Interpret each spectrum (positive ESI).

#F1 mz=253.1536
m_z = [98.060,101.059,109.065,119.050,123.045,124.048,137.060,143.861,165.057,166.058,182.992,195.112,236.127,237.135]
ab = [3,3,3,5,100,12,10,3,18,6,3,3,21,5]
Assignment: [M+H]+ of C13H20N2O3; best candidate, uncertain: N-(4-aminobutyl)-3-(3,4-dihydroxyphenyl)propanimidic acid, NCCCCNC(=O)CCc1ccc(O)c(O)c1. Likely class: Phenols. Estimated probability 0.70. RT = 80 s.
Assigned peaks: m/z 119.050 C8H7O+; m/z 123.045 C7H7O2+; m/z 137.060 C8H9O2+; m/z 236.127 C13H18NO3+
Candidates for C13H20N2O3 [M+H]+, with the chance of each: N-(4-aminobutyl)-3-(3,4-dihydroxyphenyl)propanimidic acid, NCCCCNC(=O)CCc1ccc(O)c(O)c1 (0.70); none of these (0.30)

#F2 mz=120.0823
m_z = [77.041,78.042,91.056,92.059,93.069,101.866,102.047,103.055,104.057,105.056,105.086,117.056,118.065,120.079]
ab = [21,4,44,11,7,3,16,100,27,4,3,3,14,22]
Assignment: Losses from the precursor: NH3 to 103.055. Fragments with one fitting formula: 118.065 C8H8N+, 103.055 C8H7+, 93.069 C7H9+. RT = 64 s

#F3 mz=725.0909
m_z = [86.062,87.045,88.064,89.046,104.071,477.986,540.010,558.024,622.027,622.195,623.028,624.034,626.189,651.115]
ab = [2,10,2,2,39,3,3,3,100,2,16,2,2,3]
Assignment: Fragments with one fitting formula: 104.071 C4H10NO2+, 87.045 C4H7O2+. RT = 38 s

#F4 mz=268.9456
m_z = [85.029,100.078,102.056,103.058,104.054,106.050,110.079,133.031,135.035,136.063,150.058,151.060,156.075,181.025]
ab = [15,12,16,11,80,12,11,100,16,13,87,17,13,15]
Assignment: No annotation. RT = 22 s

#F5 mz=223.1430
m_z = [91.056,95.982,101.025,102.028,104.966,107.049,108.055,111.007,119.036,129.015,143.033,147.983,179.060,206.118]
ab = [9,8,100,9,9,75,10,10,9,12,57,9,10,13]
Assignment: Tentative composition C12H19N2O2+. Estimated probability 0.53. RT = 75 s.
Assigned peaks: m/z 107.049 C7H7O+; m/z 206.118 C12H16NO2+

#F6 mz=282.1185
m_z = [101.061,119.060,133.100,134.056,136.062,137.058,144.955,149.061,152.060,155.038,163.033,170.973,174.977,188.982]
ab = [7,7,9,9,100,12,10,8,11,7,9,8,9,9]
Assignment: Tentative composition C11H16N5O4+. Estimated probability 0.66. RT = 96 s.
Assigned peaks: m/z 119.060 C7H7N2+; m/z 134.056 C3H8N3O3+; m/z 136.062 C5H6N5+; m/z 137.058 C6H7N3O+•

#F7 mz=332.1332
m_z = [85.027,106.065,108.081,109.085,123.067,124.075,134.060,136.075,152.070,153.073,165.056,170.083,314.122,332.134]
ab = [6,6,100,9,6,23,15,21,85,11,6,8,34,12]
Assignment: Tentatively Pyridoxine + O-Hex, Cc1ncc(COC2OC(CO)C(O)C(O)C2O)c(CO)c1O or a related isomer (C14H21NO8, [M+H]+). Likely class: Pyridines and derivatives. Estimated probability 0.66. RT = 32 s.
Assigned peaks: m/z 106.065 C7H8N+; m/z 108.081 C7H10N+; m/z 124.075 C7H10NO+; m/z 134.060 C8H8NO+; m/z 136.075 C8H10NO+; m/z 152.070 C8H10NO2+; m/z 314.122 C14H20NO7+; m/z 332.134 C14H22NO8+ (precursor)
Candidates for C14H21NO8 [M+H]+, with the chance of each: Pyridoxine + O-Hex, Cc1ncc(COC2OC(CO)C(O)C(O)C2O)c(CO)c1O (0.24); Cc1ncc(COCC2OC(O)C(O)C(O)C2O)c(CO)c1O (0.06); Cc1ncc(COC2(CO)OC(CO)C(O)C2O)c(CO)c1O (0.04); none of these (0.66)

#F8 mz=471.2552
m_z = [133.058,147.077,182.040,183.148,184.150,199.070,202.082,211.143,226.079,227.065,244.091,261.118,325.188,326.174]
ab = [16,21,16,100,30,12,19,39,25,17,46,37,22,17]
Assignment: Tentative composition C20H35N6O7+. Estimated probability 0.53. RT = 77 s.
Assigned peaks: m/z 147.077 C5H11N2O3+; m/z 182.040 C3H8N3O6+; m/z 183.148 C10H19N2O+; m/z 199.070 C8H11N2O4+; m/z 202.082 C7H12N3O4+; m/z 227.065 C9H11N2O5+; m/z 261.118 C9H17N4O5+; m/z 325.188 C15H25N4O4+

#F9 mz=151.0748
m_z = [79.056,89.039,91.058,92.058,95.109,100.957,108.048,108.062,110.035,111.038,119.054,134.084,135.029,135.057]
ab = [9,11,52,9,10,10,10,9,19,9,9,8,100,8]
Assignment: C9H11O2+; most likely C9H10O2 as [M+H]+. No structure assigned. Much of the strong signal is not assigned to this ion. RT = 61 s

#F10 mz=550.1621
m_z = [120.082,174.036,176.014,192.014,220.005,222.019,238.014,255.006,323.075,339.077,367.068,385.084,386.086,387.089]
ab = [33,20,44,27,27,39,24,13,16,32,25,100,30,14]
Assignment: Fragments with one fitting formula: 120.082 C8H10N+. RT = 68 s

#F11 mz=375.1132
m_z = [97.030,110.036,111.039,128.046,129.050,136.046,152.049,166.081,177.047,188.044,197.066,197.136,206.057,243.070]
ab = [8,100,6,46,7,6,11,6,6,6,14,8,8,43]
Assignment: C13H19N4O9+; most likely C13H18N4O9 as [M+H]+. No structure assigned. Estimated probability 0.74. RT = 71 s.
Assigned peaks: m/z 128.046 C4H6N3O2+; m/z 152.049 C11H6N+; m/z 166.081 C4H12N3O4+; m/z 188.044 C9H6N3O2+
Candidates for C13H18N4O9 [M+H]+, with the chance of each: Nc1c(C(=O)NC(CC(=O)O)C(=O)O)ncn1C1OC(CO)C(O)C1O (0.46); NC(CC(=O)O)C(=O)OCC1OC(n2ccc(NO)nc2=O)C(O)C1O (0.07); none of these (0.47)

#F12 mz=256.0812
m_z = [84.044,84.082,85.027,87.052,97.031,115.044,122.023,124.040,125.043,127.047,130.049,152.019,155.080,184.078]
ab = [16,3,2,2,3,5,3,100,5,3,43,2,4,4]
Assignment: [M+H]+ of C11H13NO6; best candidate, uncertain: ribosylnicotinic acid, O=C([O-])c1ccc[n+](C2OC(CO)C(O)C2O)c1. Estimated probability 0.70. RT = 24 s.
Assigned peaks: m/z 84.044 C4H6NO+; m/z 124.040 C6H6NO2+; m/z 130.049 C5H8NO3+
Candidates for C11H13NO6 [M+H]+, with the chance of each: ribosylnicotinic acid, O=C([O-])c1ccc[n+](C2OC(CO)C(O)C2O)c1 (0.70); none of these (0.30)

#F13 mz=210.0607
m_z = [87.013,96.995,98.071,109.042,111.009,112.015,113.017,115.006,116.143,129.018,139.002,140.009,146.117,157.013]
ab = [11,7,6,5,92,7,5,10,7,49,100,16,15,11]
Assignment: C6H12NO7+; most likely C6H8O7 as [M+NH4]+. No structure assigned. A better scan would help confirm this. Estimated probability 0.90. RT = 28 s.
Assigned peaks: m/z 111.009 C5H3O3+; m/z 129.018 C5H5O4+; m/z 157.013 C6H5O5+
Candidates for C6H8O7 [M+NH4]+, with the chance of each: Citric acid, O=C(O)CC(O)(CC(=O)O)C(=O)O (0.39); 2-[(3R)-3,5,5-trihydroxy-2-oxooxolan-3-yl]acetic acid, O=C(O)CC1(O)CC(O)(O)OC1=O (0.04); none of these (0.57)

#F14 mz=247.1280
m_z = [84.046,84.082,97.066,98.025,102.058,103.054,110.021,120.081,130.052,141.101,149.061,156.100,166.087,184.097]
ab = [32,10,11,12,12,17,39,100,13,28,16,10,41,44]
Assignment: Tentative composition C10H19N2O5+. Likely class: Carboxylic acids and derivatives. Estimated probability 0.57. RT = 66 s.
Assigned peaks: m/z 84.082 C5H10N+; m/z 97.066 C6H9O+; m/z 98.025 C4H4NO2+; m/z 103.054 C8H7+; m/z 120.081 C8H10N+; m/z 130.052 C8H6N2+•; m/z 141.101 C7H13N2O+; m/z 149.061 C9H9O2+; m/z 166.087 C9H12NO2+; m/z 184.097 C9H14NO3+

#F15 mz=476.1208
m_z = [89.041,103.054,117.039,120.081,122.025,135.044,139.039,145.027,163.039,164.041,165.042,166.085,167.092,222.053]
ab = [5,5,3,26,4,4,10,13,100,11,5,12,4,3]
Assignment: C19H26NO11S+; most likely C19H25NO11S as [M+H]+. No structure assigned. Estimated probability 0.89. RT = 69 s.
Assigned peaks: m/z 89.041 C4H9S+; m/z 103.054 C8H7+; m/z 120.081 C8H10N+; m/z 139.039 C7H7O3+; m/z 145.027 C9H5O2+; m/z 163.039 C9H7O3+; m/z 166.085 C9H12NO2+

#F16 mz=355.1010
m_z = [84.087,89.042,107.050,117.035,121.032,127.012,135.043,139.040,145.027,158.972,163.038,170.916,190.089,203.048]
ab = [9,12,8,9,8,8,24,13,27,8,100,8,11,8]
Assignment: C16H19O9+; most likely C16H18O9 as [M+H]+. No structure assigned. Estimated probability 0.76. RT = 100 s.
Assigned peaks: m/z 107.050 C7H7O+; m/z 139.040 C7H7O3+; m/z 163.038 C9H7O3+

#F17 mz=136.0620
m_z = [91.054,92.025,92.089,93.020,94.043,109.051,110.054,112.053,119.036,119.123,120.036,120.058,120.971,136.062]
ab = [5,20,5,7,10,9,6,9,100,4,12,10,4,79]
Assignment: The ion is C5H6N5+. A better scan would help confirm this. Estimated probability 0.91. RT = 51 s.
Assigned peaks: m/z 92.025 C4H2N3+; m/z 109.051 C4H5N4+; m/z 119.036 C5H3N4+; m/z 136.062 C5H6N5+ (precursor)

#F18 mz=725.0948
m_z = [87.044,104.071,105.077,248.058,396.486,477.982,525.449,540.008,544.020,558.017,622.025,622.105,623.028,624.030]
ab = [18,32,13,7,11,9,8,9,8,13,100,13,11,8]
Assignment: Fragments with one fitting formula: 104.071 C4H10NO2+, 87.044 C4H7O2+. RT = 114 s

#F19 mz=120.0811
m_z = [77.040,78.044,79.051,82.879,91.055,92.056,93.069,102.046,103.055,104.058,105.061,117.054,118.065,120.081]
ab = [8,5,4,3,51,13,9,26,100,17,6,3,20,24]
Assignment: The ion is C8H10N+. A better scan would help confirm this. Estimated probability 0.90. RT = 63 s.
Assigned peaks: m/z 91.055 C7H7+; m/z 93.069 C7H9+; m/z 102.046 C8H6+•; m/z 103.055 C8H7+; m/z 120.081 C8H10N+ (precursor)

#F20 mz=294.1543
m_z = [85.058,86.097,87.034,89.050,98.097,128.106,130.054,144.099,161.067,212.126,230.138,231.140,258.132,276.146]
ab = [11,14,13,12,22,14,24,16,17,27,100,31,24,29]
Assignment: C12H24NO7+; most likely C12H23NO7 as [M+H]+. No structure assigned. Estimated probability 0.82. RT = 37 s.
Assigned peaks: m/z 86.097 C5H12N+; m/z 98.097 C6H12N+; m/z 230.138 C11H20NO4+; m/z 258.132 C12H20NO5+; m/z 276.146 C12H22NO6+

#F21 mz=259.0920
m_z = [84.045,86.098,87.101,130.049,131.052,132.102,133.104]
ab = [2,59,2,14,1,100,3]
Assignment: The ion is C10H15N2O6+. RT = 28 s

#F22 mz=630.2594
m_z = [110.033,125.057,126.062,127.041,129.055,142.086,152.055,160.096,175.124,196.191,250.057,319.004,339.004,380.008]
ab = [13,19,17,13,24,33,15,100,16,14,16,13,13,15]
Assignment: Tentative composition C25H44NO17+. Estimated probability 0.83. RT = 41 s.
Assigned peaks: m/z 129.055 C6H9O3+; m/z 152.055 C4H10NO5+; m/z 160.096 C7H14NO3+; m/z 250.057 C8H12NO8+; m/z 339.004 C6H11O16+

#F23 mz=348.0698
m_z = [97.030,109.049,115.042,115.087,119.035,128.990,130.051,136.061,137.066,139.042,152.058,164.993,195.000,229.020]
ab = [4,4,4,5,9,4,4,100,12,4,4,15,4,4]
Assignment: Likely adenosine 5'-monophosphate, Nc1ncnc2c1ncn2C1OC(COP(=O)(O)O)C(O)C1O or a close isomer (C10H14N5O7P, [M+H]+). Estimated probability 0.82. RT = 56 s.
Assigned peaks: m/z 115.087 C5H11N2O+; m/z 119.035 C5H3N4+
Candidates for C10H14N5O7P [M+H]+, with the chance of each: 2'-Adenylic acid, Nc1ncnc2c1ncn2C1OC(CO)C(O)C1OP(=O)(O)O (0.30); 3'-AMP, Nc1ncnc2c1ncn2C1OC(CO)C(OP(=O)(O)O)C1O (0.12); adenosine 5'-monophosphate, Nc1ncnc2c1ncn2C1OC(COP(=O)(O)O)C(O)C1O (0.07); Nc1ncnc2c1ncn2C1(O)OCC(OCP(=O)(O)O)C1O (0.05); 7-(5-O-phosphono-ribofuranosyl)-7H-purin-2-amine, N=c1nc2ncn(C3OC(COP(=O)(O)O)C(O)C3O)c2c[nH]1 (0.04); none of these (0.42)

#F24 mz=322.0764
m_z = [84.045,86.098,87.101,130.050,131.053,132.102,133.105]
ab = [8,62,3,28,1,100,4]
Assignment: C11H16NO10+; most likely C11H15NO10 as [M+H]+. No structure assigned. RT = 28 s

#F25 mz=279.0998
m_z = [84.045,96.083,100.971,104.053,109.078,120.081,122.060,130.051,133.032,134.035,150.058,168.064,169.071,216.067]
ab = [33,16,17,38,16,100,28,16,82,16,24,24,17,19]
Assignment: Likely gamma-Glutamylmethionine, CSCCC(NC(=O)CCC(N)C(=O)O)C(=O)O or a close isomer (C10H18N2O5S, [M+H]+). Likely class: Carboxylic acids and derivatives. Estimated probability 0.74. RT = 70 s.
Assigned peaks: m/z 84.045 C4H6NO+; m/z 104.053 C4H10NS+; m/z 120.081 C8H10N+; m/z 122.060 C7H8NO+; m/z 130.051 C8H6N2+•; m/z 133.032 C5H9O2S+; m/z 150.058 C5H12NO2S+; m/z 168.064 C8H10NO3+; m/z 216.067 C9H14NO3S+
Candidates for C10H18N2O5S [M+H]+, with the chance of each: gamma-Glutamylmethionine, CSCCC(NC(=O)CCC(N)C(=O)O)C(=O)O (0.45); CCOC(=O)C(CS)NC(=O)CCC(N)C(=O)O (0.03); NC(CCC(=O)NC(CCCS)C(=O)O)C(=O)O (in silico) (0.03); none of these (0.49)

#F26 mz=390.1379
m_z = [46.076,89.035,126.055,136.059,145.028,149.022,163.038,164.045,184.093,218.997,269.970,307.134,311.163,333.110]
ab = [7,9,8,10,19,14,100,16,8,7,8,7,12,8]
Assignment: C16H24NO10+; most likely C16H20O10 as [M+NH4]+. No structure assigned. A better scan would help confirm this. Estimated probability 0.84. RT = 112 s.
Assigned peaks: m/z 145.028 C9H5O2+; m/z 163.038 C9H7O3+

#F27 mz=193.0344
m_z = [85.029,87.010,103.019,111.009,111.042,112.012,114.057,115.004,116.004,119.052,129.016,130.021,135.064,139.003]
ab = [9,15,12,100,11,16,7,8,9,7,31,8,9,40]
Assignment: Likely Citric acid, O=C(O)CC(O)(CC(=O)O)C(=O)O (C6H8O7, [M+H]+). Likely class: Carboxylic acids and derivatives. A better scan would help confirm this. Estimated probability 0.81. RT = 28 s.
Assigned peaks: m/z 85.029 C4H5O2+; m/z 111.009 C5H3O3+
Candidates for C6H8O7 [M+H]+, with the chance of each: Citric acid, O=C(O)CC(O)(CC(=O)O)C(=O)O (0.81); none of these (0.19)

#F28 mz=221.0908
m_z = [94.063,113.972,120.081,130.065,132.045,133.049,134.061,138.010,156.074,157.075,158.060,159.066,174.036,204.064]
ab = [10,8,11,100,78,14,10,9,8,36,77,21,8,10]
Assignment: [M+H]+ of C11H12N2O3; best candidate, uncertain: Oxindolylalanine, NC(CC1C(=O)Nc2ccccc21)C(=O)O. Estimated probability 0.52. RT = 85 s.
Assigned peaks: m/z 120.081 C8H10N+; m/z 130.065 C9H8N+; m/z 132.045 C8H6NO+; m/z 134.061 C8H8NO+; m/z 157.075 C10H9N2+; m/z 158.060 C10H8NO+; m/z 204.064 C11H10NO3+
Candidates for C11H12N2O3 [M+H]+, with the chance of each: Oxindolylalanine, NC(CC1C(=O)Nc2ccccc21)C(=O)O (0.52); 2-amino-3-(3-hydroxyindol-3-yl)propanoic acid, NC(CC1(O)C=Nc2ccccc21)C(=O)O (0.03); NC1CC2(O)C(O)c3ccccc3N2C1=O (in silico) (0.03); none of these (0.42)

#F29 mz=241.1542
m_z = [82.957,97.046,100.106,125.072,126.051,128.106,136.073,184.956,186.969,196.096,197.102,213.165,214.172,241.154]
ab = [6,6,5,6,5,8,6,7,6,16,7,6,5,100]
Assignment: Tentative composition C12H21N2O3+. RT = 60 s

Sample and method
Source: Solanum tuberosum
Mass spectrometer: maXis Impact
Treatment: raw (unprocessed)
Strain: All Red
Material: potato tuber
Method: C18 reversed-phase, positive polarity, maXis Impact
Flesh color: Red
Title: Potato Metabolites - C18-LC-MS/MS - Positive Polarity
Keywords: Potato metabolites
